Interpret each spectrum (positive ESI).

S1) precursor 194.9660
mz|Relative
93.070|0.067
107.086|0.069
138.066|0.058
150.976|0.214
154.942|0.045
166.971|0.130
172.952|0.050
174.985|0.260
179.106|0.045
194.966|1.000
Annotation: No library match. Formula: undetermined. Precursor loses CO to 166.971, CO2 to 150.976. Elutes at 2.8 min.

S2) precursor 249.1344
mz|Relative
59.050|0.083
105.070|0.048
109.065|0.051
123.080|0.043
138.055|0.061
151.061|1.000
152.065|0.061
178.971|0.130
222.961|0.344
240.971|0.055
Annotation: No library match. Formula: undetermined. By mass alone: 59.050 C3H7O+. Elutes at 2.8 min.

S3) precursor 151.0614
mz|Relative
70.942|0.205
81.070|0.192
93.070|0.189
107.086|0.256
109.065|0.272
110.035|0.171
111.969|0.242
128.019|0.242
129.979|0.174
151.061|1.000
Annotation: Tentative composition C6H7N4O+. Much of the strong signal is not assigned to this ion. Elutes at 2.8 min.

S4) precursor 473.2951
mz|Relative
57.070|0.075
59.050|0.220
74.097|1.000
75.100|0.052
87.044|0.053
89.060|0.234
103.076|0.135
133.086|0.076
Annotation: Tentative composition C21H45O11+. Much of the strong signal is not assigned to this ion. Elutes at 2.8 min.

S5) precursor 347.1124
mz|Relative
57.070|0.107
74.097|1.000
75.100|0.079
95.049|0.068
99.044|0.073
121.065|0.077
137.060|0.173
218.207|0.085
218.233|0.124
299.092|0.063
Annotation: Tentative composition C18H19O7+. Much of the strong signal is not assigned to this ion. Elutes at 2.9 min.

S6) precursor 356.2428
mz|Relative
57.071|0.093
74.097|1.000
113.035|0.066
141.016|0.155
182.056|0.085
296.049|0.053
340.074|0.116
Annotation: Tentative composition C19H34NO5+. Confidence 0.68. Elutes at 2.9 min.
Peak assignments: 57.071 = C4H9+; 74.097 = C4H12N+

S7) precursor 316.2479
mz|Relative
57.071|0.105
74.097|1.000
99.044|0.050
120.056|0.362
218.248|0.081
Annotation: Tentative composition C17H34NO4+. Confidence 0.58. Elutes at 2.9 min.
Peak assignments: 57.071 = C4H9+; 99.044 = C5H7O2+

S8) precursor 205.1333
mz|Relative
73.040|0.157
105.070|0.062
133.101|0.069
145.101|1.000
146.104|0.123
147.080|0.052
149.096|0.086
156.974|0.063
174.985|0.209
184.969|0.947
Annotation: C12H17N2O+; most likely C12H16N2O as [M+H]+. No structure assigned. Much of the strong signal is not assigned to this ion. Elutes at 2.9 min.

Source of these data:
Source given for the study: environmental samples
Acquired on: Q Exactive HF
Preparation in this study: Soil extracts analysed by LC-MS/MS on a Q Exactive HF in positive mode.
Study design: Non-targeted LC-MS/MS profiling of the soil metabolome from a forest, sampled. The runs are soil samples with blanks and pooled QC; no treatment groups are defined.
Material: forest soil
Setting: forest
Method: positive mode LC-MS/MS, Q Exactive HF
Project: Tuebingen Forest Soil Meta-Metabolome
MassIVE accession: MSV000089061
